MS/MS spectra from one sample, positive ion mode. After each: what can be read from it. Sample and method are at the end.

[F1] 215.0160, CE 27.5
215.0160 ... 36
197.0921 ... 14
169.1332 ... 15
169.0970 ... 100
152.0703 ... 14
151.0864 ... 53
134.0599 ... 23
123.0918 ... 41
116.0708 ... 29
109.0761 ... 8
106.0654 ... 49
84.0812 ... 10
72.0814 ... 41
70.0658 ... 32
No formula scored well. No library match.

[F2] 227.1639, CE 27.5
181.1223 ... 23 C11H17O2+
145.1013 ... 21 C11H13+
135.1168 ... 100 C10H15+
121.1011 ... 19 C9H13+
107.0859 ... 47 C8H11+
97.0652 ... 21 C6H9O+
93.0703 ... 67 C7H9+
91.0547 ... 26 C7H7+
81.0705 ... 38 C6H9+
79.0549 ... 65 C6H7+
69.0706 ... 26 C5H9+
67.0550 ... 76 C5H7+
57.0344 ... 26 C3H5O+
55.0551 ... 22 C4H7+
A weak lead: FA 11:2;O ethyl ester, C13H22O3, [M+H]+. Confidence 0.54.

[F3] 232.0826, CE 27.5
232.0825 ... 36 precursor
214.1068 ... 5
204.0877 ... 6 C9H10N5O+
190.0526 ... 6
153.0406 ... 15 C5H5N4O2+
152.0566 ... 100 C5H6N5O+
135.0300 ... 5 C5H3N4O+
110.0275 ... 9
100.0511 ... 5 C3H6N3O+
84.0812 ... 8
81.0341 ... 18 C5H5O+
74.0242 ... 5 C2H4NO2+
70.0658 ... 28
53.0394 ... 10 C4H5+
Likely formula C10H9N5O2 ([M+H]+, ion C10H10N5O2+). Confidence 0.82.

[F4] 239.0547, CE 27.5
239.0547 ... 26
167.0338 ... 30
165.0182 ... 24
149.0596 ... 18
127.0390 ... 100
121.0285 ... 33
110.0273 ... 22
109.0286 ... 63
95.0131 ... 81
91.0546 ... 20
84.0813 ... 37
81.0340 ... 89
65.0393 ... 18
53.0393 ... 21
Fragments with one fitting formula: 165.0182 C8H5O4+, 127.0390 C6H7O3+, 109.0286 C6H5O2+, 95.0131 C5H3O2+, 91.0546 C7H7+, 81.0340 C5H5O+. Often a marker: 91.0546 (benzyl or tropylium); isomers are possible. No formula scored well. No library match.

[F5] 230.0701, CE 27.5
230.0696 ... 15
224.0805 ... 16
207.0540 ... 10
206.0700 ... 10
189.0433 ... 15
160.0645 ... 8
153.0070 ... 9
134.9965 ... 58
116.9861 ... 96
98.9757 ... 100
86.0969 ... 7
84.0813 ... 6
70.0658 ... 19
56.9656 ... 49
Probably not a sample metabolite as such: calcium adduct ion, CaC8H16NO4+. Confidence 0.90.

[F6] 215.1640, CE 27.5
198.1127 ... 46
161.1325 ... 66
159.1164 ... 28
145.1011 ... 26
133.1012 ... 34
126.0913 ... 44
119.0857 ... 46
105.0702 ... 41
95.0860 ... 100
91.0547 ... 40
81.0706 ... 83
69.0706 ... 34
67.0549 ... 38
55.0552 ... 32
Losses from the precursor: 3 H2O to 161.1325. Fragments with one fitting formula: 95.0860 C7H11+. No formula scored well. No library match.

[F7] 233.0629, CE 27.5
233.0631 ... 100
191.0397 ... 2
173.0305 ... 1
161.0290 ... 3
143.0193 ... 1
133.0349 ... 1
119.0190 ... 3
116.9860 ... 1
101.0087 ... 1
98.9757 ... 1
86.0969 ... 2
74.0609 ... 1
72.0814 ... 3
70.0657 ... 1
No formula scored well. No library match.

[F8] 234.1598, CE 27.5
234.1601 ... 100 precursor
203.1457 ... 4
202.1337 ... 100 C12H16N3+
187.1103 ... 8
186.1028 ... 6 C11H12N3+
181.1518 ... 5
173.0950 ... 8
172.0867 ... 4 C10H10N3+
160.0870 ... 5 C9H10N3+
147.0791 ... 9
134.0713 ... 53 C7H8N3+
123.0792 ... 7
70.0659 ... 4
69.0706 ... 3
Likely formula C13H19N3O ([M+H]+, ion C13H20N3O+). Confidence 0.74.

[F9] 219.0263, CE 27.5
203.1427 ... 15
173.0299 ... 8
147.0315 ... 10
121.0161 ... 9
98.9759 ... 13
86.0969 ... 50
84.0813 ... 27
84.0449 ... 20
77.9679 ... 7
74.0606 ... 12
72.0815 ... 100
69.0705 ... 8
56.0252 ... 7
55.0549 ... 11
Fragments with one fitting formula: 84.0449 C4H6NO+. Often a marker: 84.0449 (glutamate or glutamine fragment); isomers are possible. No formula scored well. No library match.

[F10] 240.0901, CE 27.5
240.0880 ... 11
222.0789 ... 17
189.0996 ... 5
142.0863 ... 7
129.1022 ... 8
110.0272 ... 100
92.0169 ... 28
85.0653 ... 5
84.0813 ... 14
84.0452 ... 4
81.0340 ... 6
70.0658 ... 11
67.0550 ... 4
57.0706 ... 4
Fragments with one fitting formula: 85.0653 C5H9O+, 84.0813 C5H10N+, 81.0340 C5H5O+. No formula scored well. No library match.

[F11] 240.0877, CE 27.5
240.0878 ... 41 precursor
222.0770 ... 3
137.0457 ... 6 C5H5N4O+
119.0351 ... 1
106.0371 ... 1
105.0338 ... 100 C7H5O+ benzoyl
95.0496 ... 8 C6H7O+
77.0390 ... 1
69.9181 ... 1
53.0394 ... 5 C4H5+
[M+H]+ of C12H9N5O, probably N-(7H-purin-6-yl)benzamide, O=C(Nc1ncnc2nc[nH]c12)c1ccccc1. Confidence 0.71.
Chance of each structure for C12H9N5O [M+H]+: N-(7H-purin-6-yl)benzamide, O=C(Nc1ncnc2nc[nH]c12)c1ccccc1 0.71; none of these 0.29

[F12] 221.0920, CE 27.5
221.0921 ... 18 precursor
204.0656 ... 3
203.0815 ... 12 C11H11N2O2+
186.0549 ... 3
176.0709 ... 2
175.0865 ... 100 C10H11N2O+
159.0633 ... 2
158.0600 ... 76 C10H8NO+
157.0760 ... 31 C10H9N2+
148.0759 ... 3
132.0444 ... 38 C8H6NO+
130.0652 ... 64 C9H8N+
94.0657 ... 4
82.0294 ... 2
Tentatively Oxindolylalanine, NC(CC1C(=O)Nc2ccccc21)C(=O)O (C11H12N2O3, [M+H]+). Class: Indoles and derivatives. Confidence 0.64.
Chance of each structure for C11H12N2O3 [M+H]+: Oxindolylalanine, NC(CC1C(=O)Nc2ccccc21)C(=O)O 0.64; O=C(O)C1CC2c3ccccc3NOC2N1 0.04; 2-(3-amino-2-oxo-3,4-dihydro-1H-quinolin-4-yl)acetic acid, NC1C(=O)Nc2ccccc2C1CC(=O)O 0.04; O=C(O)C1CC2(O)c3ccccc3NC2N1 0.03; none of these 0.25

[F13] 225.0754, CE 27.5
208.0600 ... 15
207.0643 ... 100
192.0415 ... 28 C10H8O4+•
179.0697 ... 9 C10H11O3+
175.0388 ... 83 C10H7O3+
164.0467 ... 7
162.0549 ... 8
149.0230 ... 9 C8H5O3+
147.0439 ... 52 C9H7O2+ coumaroyl acylium
119.0493 ... 69 C8H7O+
118.0415 ... 8
99.0444 ... 10 C5H7O2+
95.0496 ... 12 C6H7O+
91.0547 ... 63 C7H7+ benzyl/tropylium
[M+H]+ of C11H12O5, probably Sinapic acid, COc1cc(C=CC(=O)O)cc(OC)c1O. Class: Cinnamic acids and derivatives. Confidence 0.76.
Chance of each structure for C11H12O5 [M+H]+: Sinapic acid, COc1cc(C=CC(=O)O)cc(OC)c1O 0.76; 3-(4-hydroxy-2,5-dimethoxyphenyl)prop-2-enoic acid, COc1cc(C=CC(=O)O)c(OC)cc1O 0.03; none of these 0.21

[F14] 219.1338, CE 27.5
219.1352 ... 8 precursor
203.1430 ... 24
201.1235 ... 4
173.1285 ... 26 C8H17N2O2+
133.1008 ... 5
132.1019 ... 48 C6H14NO2+
121.1014 ... 5
119.0856 ... 5
105.0704 ... 3
90.0555 ... 4 C3H8NO2+
87.0559 ... 4
86.0970 ... 74 C5H12N+
81.0704 ... 3
60.0452 ... 100 C2H6NO+
Tentatively Serylleucine, CC(C)CC(NC(=O)C(N)CO)C(=O)O or a related isomer (C9H18N2O4, [M+H]+). Class: Carboxylic acids and derivatives. Confidence 0.63.
Chance of each structure for C9H18N2O4 [M+H]+: Serylleucine, CC(C)CC(NC(=O)C(N)CO)C(=O)O 0.63; Ser-Ile, CCC(C)C(NC(=O)C(N)CO)C(=O)O 0.05; none of these 0.32

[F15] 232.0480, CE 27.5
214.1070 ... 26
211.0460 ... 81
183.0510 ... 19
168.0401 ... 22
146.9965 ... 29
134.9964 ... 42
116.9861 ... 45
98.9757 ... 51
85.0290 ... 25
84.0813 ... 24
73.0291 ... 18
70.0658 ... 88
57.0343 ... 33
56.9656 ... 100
Fragments with one fitting formula: 85.0290 C4H5O2+, 84.0813 C5H10N+. Often a marker: 84.0813 (lysine or pipecolate immonium); isomers are possible. No formula scored well. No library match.

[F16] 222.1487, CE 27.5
222.1487 ... 82 precursor
195.1379 ... 65 C12H19O2+
159.1169 ... 37 C12H15+
149.1324 ... 34 C11H17+
133.1012 ... 37 C10H13+
107.0858 ... 38 C8H11+
95.0860 ... 26 C7H11+
93.0704 ... 67 C7H9+
91.0547 ... 44 C7H7+
83.0861 ... 25 C6H11+
81.0705 ... 100 C6H9+
79.0549 ... 56 C6H7+
69.0707 ... 26 C5H9+
67.0550 ... 73 C5H7+
Best ion formula, uncertain: C13H20NO2+. Confidence 0.67.

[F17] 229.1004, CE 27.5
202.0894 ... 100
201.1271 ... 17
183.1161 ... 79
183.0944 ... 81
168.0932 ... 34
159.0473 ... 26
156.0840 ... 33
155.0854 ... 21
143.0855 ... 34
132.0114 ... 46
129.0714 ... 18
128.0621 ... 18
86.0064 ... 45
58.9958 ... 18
Losses from the precursor: HCN to 202.0894, CH2O2 to 183.0944. Fragments with one fitting formula: 155.0854 C12H11+. No formula scored well. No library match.

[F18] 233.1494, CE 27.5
233.1495 ... 8 precursor
215.1384 ... 4
187.1439 ... 11 C9H19N2O2+
134.0812 ... 2
132.1019 ... 18 C6H14NO2+
101.0714 ... 2
86.0970 ... 22 C5H12N+
84.0813 ... 2
84.0450 ... 4
74.0607 ... 100 C3H8NO+
72.0815 ... 4 C4H10N+
58.0660 ... 3
57.0343 ... 3
56.0503 ... 16 C3H6N+
Likely formula C10H20N2O4 ([M+H]+, ion C10H21N2O4+). Class: Carboxylic acids and derivatives. Confidence 0.99.
Chance of each structure for C10H20N2O4 [M+H]+: Threonylleucine, CC(C)CC(NC(=O)C(N)C(C)O)C(=O)O 0.30; Thr-Ile, CCC(C)C(NC(=O)C(N)C(C)O)C(=O)O 0.10; none of these 0.60

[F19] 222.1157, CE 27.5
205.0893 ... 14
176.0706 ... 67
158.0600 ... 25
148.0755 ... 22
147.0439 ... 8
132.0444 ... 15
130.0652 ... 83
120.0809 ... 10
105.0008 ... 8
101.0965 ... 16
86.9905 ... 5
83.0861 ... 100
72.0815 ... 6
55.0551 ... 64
Likely formula C9H19NO3S ([M+H]+, ion C9H20NO3S+).

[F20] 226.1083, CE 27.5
226.1084 ... 55 precursor
148.0616 ... 2
92.0580 ... 1
91.0547 ... 100 C7H7+
65.0393 ... 2
[M+H]+ of C12H11N5; probably N-Benzyladenine, c1ccc(CNc2ncnc3nc[nH]c23)cc1 or a near isomer. Confidence 0.78.
Chance of each structure for C12H11N5 [M+H]+: N-Benzyladenine, c1ccc(CNc2ncnc3nc[nH]c23)cc1 0.30; 9-benzyl-6H-purin-6-amine, NC1N=C=Nc2c1ncn2Cc1ccccc1 0.07; none of these 0.63

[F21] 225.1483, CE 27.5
225.1467 ... 19 precursor
183.1378 ... 43 C11H19O2+
167.1067 ... 28 C10H15O2+
165.1276 ... 17 C11H17O+
123.1170 ... 20 C9H15+
123.0806 ... 20 C8H11O+
121.1015 ... 19 C9H13+
109.0651 ... 28 C7H9O+
107.0858 ... 37 C8H11+
99.0444 ... 100 C5H7O2+
95.0860 ... 15 C7H11+
91.0547 ... 29 C7H7+
81.0705 ... 15 C6H9+
71.0498 ... 39 C4H7O+
Likely formula C13H20O3 ([M+H]+, ion C13H21O3+). Confidence 0.83.

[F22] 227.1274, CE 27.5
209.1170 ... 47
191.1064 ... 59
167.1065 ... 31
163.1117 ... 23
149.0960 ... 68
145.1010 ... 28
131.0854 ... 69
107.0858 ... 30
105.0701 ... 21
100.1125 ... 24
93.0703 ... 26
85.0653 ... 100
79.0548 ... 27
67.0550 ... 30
Losses from the precursor: H2O to 209.1170, 2 H2O to 191.1064, C2H4O2 to 167.1065, CH2O2 + H2O to 163.1117. Fragments with one fitting formula: 163.1117 C11H15O+, 149.0960 C10H13O+, 107.0858 C8H11+, 105.0701 C8H9+, 93.0703 C7H9+, 85.0653 C5H9O+, 79.0548 C6H7+. No formula scored well. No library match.

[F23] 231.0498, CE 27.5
185.1327 ... 21
157.1012 ... 9
145.1014 ... 7
143.0855 ... 11
127.0391 ... 28 C6H7O3+
109.0287 ... 17 C6H5O2+
105.0701 ... 7
99.0445 ... 20 C5H7O2+
97.0289 ... 38 C5H5O2+
87.0082 ... 18 C3H3O3+
85.0290 ... 32 C4H5O2+
81.0341 ... 54 C5H5O+
69.0343 ... 100 C4H5O+
53.0394 ... 10 C4H5+
Best ion formula, uncertain: C9H11O7+. Confidence 0.73.
Chance of each structure for C9H14O9 [M+H-2H2O]+: O=C(O)CC(=O)OCC1OC(O)C(O)C(O)C1O 0.30; none of these 0.70

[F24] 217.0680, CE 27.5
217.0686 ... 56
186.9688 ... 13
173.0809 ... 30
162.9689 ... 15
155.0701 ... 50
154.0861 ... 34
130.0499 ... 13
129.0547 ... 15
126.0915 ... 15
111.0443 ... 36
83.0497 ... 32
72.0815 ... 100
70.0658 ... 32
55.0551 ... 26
No formula scored well. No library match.

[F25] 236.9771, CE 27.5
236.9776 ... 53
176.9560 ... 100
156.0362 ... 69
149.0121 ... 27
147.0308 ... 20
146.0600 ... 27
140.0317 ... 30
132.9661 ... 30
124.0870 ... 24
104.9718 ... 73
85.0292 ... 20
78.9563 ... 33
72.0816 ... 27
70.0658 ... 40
Losses from the precursor: C2H4O2 to 176.9560. No formula scored well. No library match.

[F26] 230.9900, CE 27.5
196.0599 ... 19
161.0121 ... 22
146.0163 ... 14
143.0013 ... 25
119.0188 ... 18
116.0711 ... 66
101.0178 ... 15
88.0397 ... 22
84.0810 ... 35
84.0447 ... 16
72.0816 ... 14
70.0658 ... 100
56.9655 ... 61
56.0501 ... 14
No formula scored well. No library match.

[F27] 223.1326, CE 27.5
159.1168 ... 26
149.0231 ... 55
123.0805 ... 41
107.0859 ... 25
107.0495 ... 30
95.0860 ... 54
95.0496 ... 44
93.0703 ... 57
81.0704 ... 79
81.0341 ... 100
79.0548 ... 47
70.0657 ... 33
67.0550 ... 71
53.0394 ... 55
Losses from the precursor: CH2O2 + H2O to 159.1168. Fragments with one fitting formula: 159.1168 C12H15+, 123.0805 C8H11O+, 107.0859 C8H11+, 107.0495 C7H7O+, 95.0860 C7H11+, 95.0496 C6H7O+, 93.0703 C7H9+, 81.0704 C6H9+, 81.0341 C5H5O+, 79.0548 C6H7+, 70.0657 C4H8N+. Often a marker: 70.0657 (proline immonium); isomers are possible. No formula scored well. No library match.

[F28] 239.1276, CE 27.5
239.1277 ... 71 precursor
196.1695 ... 84
179.1066 ... 97 C11H15O2+
175.1117 ... 76 C12H15O+
165.0546 ... 83 C9H9O3+
161.0961 ... 68 C11H13O+
147.0439 ... 100
133.1012 ... 74 C10H13+
109.0650 ... 52 C7H9O+
107.0858 ... 62 C8H11+
93.0703 ... 87 C7H9+
91.0548 ... 92 C7H7+
81.0341 ... 65 C5H5O+
69.0343 ... 67 C4H5O+
Likely formula C13H18O4 ([M+H]+, ion C13H19O4+). Confidence 0.74.

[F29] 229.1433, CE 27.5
201.1273 ... 23
183.1168 ... 100
168.0933 ... 48
157.1010 ... 22 C12H13+
155.0855 ... 34
147.1168 ... 21 C11H15+
143.0855 ... 45 C11H11+
131.0855 ... 21 C10H11+
129.0700 ... 18 C10H9+
128.0622 ... 26 C10H8+•
105.0702 ... 30 C8H9+
91.0547 ... 20 C7H7+
81.0704 ... 25 C6H9+
67.0550 ... 21 C5H7+
Likely formula C12H20O4 ([M+H]+, ion C12H21O4+). Confidence 0.81.

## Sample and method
Species named by the depositors: Passiflora edulis
MS platform: Q Exactive
Dataset: Reference metabolome of Passiflora edulis, several tissues, redundant spectra removed
